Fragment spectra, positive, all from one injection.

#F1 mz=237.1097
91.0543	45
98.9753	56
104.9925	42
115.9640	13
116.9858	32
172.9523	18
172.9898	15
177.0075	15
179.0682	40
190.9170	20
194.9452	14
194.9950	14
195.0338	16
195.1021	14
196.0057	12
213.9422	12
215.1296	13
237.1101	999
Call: Tentative composition C11H18NaO4+. The call may need more than this one scan.

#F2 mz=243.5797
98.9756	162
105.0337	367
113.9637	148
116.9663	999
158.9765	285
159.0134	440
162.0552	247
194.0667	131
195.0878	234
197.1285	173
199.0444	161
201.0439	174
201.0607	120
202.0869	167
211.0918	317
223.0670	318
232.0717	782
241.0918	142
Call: No confident formula. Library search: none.

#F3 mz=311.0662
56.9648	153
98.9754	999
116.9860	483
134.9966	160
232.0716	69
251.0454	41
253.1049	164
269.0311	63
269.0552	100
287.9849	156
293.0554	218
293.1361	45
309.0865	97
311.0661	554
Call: Losses from the precursor: H2O to 293.0554, C2H2O to 269.0552. No confident formula. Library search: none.
